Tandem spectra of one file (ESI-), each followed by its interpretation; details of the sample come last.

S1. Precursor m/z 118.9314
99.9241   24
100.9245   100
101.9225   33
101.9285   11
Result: Likely inorganic or metal-containing ion. The spectrum may be mixed. Eluted at 264 s. Collision energy 21.5.

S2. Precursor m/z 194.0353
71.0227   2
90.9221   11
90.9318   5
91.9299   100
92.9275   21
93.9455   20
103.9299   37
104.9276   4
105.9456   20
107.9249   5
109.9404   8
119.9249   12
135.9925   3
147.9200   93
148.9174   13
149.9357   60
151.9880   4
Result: Likely inorganic or metal-containing ion. The spectrum may be mixed. Eluted at 264 s. Collision energy 21.5.

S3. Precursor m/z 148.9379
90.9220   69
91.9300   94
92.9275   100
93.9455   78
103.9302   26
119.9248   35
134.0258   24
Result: Likely inorganic or metal-containing ion. The spectrum may be mixed. Eluted at 264 s. Collision energy 21.5.

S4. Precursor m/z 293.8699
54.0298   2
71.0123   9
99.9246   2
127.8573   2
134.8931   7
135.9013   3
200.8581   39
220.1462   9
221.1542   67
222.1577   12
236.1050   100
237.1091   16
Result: Likely inorganic or metal-containing ion. The spectrum may be mixed. Eluted at 265 s. Collision energy 21.5.

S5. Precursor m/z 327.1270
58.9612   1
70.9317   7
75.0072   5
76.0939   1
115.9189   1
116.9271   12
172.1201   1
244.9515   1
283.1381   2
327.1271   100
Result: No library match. No confident formula. Neutral losses: CO2 to 283.1381. Eluted at 263 s. Collision energy 21.5.

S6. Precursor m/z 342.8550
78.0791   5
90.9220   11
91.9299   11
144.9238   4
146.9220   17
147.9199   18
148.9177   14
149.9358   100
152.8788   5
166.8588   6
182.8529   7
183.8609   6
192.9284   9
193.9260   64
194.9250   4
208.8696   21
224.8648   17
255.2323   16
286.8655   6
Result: Likely inorganic or metal-containing ion. Eluted at 263 s. Collision energy 21.5.

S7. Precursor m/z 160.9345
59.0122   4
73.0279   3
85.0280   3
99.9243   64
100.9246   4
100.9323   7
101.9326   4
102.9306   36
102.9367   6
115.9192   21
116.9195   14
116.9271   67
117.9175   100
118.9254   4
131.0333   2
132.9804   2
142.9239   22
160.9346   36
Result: Likely inorganic or metal-containing ion. The spectrum may be mixed. Eluted at 265 s. Collision energy 21.5.

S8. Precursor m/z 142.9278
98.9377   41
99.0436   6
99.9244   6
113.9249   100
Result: Likely inorganic or metal-containing ion. Eluted at 265 s. Collision energy 21.5.

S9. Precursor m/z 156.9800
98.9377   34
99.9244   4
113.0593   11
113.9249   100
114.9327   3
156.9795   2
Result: Likely inorganic or metal-containing ion. Eluted at 265 s. Collision energy 21.5.

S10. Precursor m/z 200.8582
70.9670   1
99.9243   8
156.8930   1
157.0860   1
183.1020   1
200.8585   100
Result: Likely inorganic or metal-containing ion. A better scan would help confirm this. Eluted at 265 s. Collision energy 21.5.

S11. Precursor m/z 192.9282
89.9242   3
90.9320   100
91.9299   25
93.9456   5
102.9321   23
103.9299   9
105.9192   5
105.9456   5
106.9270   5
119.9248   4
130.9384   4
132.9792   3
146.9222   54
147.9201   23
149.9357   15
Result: Likely inorganic or metal-containing ion. Eluted at 265 s. Collision energy 21.5.

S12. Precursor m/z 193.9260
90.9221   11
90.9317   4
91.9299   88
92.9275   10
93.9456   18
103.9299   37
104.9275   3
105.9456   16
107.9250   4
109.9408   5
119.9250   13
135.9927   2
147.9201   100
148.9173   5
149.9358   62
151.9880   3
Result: Likely inorganic or metal-containing ion. Eluted at 265 s. Collision energy 21.5.

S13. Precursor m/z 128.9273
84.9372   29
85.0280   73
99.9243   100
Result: Likely inorganic or metal-containing ion. A better scan would help confirm this. The spectrum may be mixed. Eluted at 262 s. Collision energy 21.5.

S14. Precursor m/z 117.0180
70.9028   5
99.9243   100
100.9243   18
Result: Likely inorganic or metal-containing ion. The spectrum may be mixed. Eluted at 262 s. Collision energy 21.5.

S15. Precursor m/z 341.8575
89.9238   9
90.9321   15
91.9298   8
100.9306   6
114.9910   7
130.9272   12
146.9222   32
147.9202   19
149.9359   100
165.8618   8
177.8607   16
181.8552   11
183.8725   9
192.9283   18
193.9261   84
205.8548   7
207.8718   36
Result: Likely inorganic or metal-containing ion. Eluted at 263 s. Collision energy 21.5.

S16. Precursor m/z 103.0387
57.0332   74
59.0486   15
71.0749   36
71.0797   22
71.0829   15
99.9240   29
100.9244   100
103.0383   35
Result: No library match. No confident formula. Neutral losses: CH2O2 to 57.0332. The spectrum may be mixed. Eluted at 264 s. Collision energy 21.5.

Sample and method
Organism or sample type: Solanum lycopersicum
Instrument: Thermo Q Exactive Plus Orbitrap
Study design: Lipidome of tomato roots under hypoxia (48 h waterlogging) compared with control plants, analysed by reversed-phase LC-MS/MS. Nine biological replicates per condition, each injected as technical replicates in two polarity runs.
Sample metadata: extract: isopropanol/chloroform/methanol lipid extraction; treatment: control (no waterlogging); strain: Moneymaker; material: roots; method: C30 reversed phase, negative mode
Data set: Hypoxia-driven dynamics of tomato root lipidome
